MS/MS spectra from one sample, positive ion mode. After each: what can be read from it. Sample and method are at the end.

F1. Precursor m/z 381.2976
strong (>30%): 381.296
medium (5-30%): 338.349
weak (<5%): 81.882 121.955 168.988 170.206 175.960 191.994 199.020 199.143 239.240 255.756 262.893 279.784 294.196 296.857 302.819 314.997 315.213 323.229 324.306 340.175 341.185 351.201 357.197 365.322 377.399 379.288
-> Ion formula probably C21H42NaO4+. This ion alone may not settle the call. RT 8.0 min.

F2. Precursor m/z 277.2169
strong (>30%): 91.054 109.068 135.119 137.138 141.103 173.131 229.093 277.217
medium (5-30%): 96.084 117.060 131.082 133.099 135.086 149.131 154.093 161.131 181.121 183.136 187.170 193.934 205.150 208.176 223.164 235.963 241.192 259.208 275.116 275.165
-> Ion formula probably C18H29O2+. A better scan would help confirm this. Much of the strong signal is not assigned to this ion. RT 6.0 min.

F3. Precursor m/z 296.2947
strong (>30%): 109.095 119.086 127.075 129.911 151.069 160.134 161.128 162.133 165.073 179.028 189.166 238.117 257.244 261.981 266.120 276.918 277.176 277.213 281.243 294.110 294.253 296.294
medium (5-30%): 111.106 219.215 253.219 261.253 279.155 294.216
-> Ion formula probably C19H38NO+. This ion alone may not settle the call. Much of the strong signal is not assigned to this ion. RT 5.8 min.

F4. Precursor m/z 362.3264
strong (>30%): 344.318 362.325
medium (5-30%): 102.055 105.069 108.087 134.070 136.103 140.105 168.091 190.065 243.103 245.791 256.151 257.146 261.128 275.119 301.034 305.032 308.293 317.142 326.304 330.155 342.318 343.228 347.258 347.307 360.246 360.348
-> Ion formula probably C20H44NO4+. RT 5.4 min.

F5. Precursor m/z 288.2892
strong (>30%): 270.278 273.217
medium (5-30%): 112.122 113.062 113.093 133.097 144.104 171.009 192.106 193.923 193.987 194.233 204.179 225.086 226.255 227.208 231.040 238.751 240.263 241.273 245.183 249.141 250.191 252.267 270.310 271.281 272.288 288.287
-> Ion formula probably C17H38NO2+. Much of the strong signal is not assigned to this ion. RT 5.4 min.

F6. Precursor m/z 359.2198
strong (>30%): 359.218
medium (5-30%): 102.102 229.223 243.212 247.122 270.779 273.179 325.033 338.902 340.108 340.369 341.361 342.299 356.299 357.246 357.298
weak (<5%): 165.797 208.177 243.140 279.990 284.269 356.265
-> Ion formula probably C20H32NaO4+. This ion alone may not settle the call. RT 7.2 min.

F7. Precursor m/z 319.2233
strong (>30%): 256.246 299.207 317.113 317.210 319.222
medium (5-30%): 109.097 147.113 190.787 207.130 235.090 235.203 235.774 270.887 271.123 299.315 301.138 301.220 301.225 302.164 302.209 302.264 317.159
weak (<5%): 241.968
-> Ion formula probably C18H32NaO3+. This ion alone may not settle the call. Much of the strong signal is not assigned to this ion. RT 6.0 min.

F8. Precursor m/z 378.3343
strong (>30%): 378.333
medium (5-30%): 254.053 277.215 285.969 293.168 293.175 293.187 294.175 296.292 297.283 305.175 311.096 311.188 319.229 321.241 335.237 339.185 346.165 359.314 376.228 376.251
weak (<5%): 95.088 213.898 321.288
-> Ion formula probably C22H45NNaO2+. This ion alone may not settle the call. RT 7.3 min.

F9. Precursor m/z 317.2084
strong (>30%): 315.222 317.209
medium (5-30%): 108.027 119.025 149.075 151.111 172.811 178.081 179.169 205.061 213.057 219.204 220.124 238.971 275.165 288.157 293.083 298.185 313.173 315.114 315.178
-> Composition C18H30NaO3+; not identified further. This ion alone may not settle the call. Much of the strong signal is not assigned to this ion. RT 6.3 min.

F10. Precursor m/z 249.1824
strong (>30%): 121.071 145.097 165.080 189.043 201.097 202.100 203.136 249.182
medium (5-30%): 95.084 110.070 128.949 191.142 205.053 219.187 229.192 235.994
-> Ion formula probably C14H26NaO2+. This ion alone may not settle the call. Much of the strong signal is not assigned to this ion. RT 6.6 min.

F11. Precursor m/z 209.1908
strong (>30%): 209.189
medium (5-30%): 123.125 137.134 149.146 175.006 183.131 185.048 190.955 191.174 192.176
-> Ion formula probably C14H25O+. A better scan would help confirm this. Much of the strong signal is not assigned to this ion. RT 6.7 min.

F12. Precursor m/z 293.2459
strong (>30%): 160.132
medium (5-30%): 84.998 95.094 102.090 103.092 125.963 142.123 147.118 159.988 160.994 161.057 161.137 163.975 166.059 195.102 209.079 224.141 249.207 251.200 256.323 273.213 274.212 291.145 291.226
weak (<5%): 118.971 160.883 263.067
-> [M+H]+ of C14H32N2O4; best candidate, uncertain: Edetol, CC(O)CN(CCN(CC(C)O)CC(C)O)CC(C)O. Confidence 0.61. RT 7.1 min.
Peaks:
249.207 C13H29O4+ (loss of CH4N2)
160.132 C8H18NO2+ (loss of C6H15NO2)
147.118 C11H15+ (loss of C3H18N2O4)
142.123 C8H16NO+ (loss of C6H17NO3)
102.090 C5H12NO+ (loss of C9H21NO3)
Structure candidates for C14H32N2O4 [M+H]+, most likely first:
0.61 Edetol, CC(O)CN(CCN(CC(C)O)CC(C)O)CC(C)O
0.21 OCCCN(CCCO)CCN(CCCO)CCCO
0.18 something else

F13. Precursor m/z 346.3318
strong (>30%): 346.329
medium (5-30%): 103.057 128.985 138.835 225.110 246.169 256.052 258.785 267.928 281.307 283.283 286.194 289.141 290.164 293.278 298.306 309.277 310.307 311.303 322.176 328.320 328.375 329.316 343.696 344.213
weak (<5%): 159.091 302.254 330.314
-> Ion formula probably C20H44NO3+. RT 5.9 min.

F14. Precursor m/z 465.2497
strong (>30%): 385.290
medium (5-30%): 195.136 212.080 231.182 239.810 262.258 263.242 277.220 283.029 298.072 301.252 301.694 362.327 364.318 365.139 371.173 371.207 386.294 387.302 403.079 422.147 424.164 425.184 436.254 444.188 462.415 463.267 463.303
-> Tentatively CCCCCCCCCCCCOCCOCCOCCOCCOS(=O)(=O)O or a related isomer (C20H42O8S, [M+Na]+). Likely class: Organic sulfuric acids and derivatives. This ion alone may not settle the call. Confidence 0.60. RT 6.4 min.
Peaks:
385.290 C20H42NaO5+ (loss of SO3)
371.173 C15H31O8S+ (loss of C5H11Na)
277.220 C15H33O2S+ (loss of C5H9NaO6)
195.136 C10H20NaO2+

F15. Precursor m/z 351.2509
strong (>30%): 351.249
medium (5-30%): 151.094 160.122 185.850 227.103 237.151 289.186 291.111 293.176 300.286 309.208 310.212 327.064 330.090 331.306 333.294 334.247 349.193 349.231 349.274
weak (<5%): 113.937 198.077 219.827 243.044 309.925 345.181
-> Ion formula probably C19H36NaO4+. This ion alone may not settle the call. RT 6.9 min.

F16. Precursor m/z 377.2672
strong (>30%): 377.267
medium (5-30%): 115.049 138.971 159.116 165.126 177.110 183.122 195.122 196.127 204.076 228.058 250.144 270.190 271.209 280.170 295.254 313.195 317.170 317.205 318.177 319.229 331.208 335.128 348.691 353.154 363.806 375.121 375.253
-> Ion formula probably C21H38NaO4+. This ion alone may not settle the call. RT 7.2 min.

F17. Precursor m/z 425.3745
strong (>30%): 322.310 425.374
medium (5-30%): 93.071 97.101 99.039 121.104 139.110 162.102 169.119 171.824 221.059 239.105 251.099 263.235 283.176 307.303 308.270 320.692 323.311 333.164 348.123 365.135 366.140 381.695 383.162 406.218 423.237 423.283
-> Ion formula probably C25H49N2O3+. RT 6.1 min.

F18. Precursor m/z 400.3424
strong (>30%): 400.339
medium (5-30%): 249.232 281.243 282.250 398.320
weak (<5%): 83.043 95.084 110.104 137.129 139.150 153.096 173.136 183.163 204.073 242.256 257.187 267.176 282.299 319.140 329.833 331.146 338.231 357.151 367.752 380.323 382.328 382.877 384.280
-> Ion formula probably C23H46NO4+. RT 5.8 min.

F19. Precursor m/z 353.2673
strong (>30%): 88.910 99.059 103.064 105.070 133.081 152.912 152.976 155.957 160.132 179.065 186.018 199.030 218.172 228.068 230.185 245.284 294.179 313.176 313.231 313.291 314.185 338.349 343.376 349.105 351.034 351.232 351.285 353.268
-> Ion formula probably C19H38NaO4+. This ion alone may not settle the call. Much of the strong signal is not assigned to this ion. RT 7.4 min.

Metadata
Species: Homo sapiens
Acquired on: maXis
Preparation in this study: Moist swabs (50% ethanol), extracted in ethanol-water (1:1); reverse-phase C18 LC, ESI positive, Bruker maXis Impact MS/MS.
Material: skin swab
Clinical group: healthy
Method: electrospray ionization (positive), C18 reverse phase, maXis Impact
Extract: ethanol-water (1:1)
Study: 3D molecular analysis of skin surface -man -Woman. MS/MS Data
